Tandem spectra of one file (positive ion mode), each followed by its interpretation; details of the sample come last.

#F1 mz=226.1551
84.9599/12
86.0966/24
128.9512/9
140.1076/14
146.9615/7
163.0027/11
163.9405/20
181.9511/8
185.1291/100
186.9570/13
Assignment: Tentative composition C11H20N3O2+. Estimated probability 0.51. Retention 3.2 min.
Assigned peaks: 86.0966: C5H12N+; 140.1076: C8H14NO+; 185.1291: C9H17N2O2+

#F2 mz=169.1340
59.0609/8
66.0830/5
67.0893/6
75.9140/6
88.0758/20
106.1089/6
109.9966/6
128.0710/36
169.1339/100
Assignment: Low-mass fragments fit 88.0758 C4H10NO+, 59.0609 C2H7N2+. Retention 6.8 min.

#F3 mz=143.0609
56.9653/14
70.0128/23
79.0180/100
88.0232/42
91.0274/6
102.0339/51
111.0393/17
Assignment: Low-mass fragments fit 102.0339 C7H4N+. Retention 4.6 min.

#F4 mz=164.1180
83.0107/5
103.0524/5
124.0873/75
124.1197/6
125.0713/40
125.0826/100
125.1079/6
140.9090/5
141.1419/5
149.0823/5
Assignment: Composition C9H14N3+; not identified further. A better scan would help confirm this. Some main peaks are unassigned, so the spectrum may be mixed. Retention 6.8 min.

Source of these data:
Organism: Staphylococcus aureus
Instrument: Q Exactive
Preparation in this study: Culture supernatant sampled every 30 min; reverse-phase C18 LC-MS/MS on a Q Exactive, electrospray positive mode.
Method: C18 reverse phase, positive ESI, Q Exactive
Medium: cation-adjusted Mueller-Hinton broth
Strain: USA300
Time: 120 min
Material: culture supernatant
Title: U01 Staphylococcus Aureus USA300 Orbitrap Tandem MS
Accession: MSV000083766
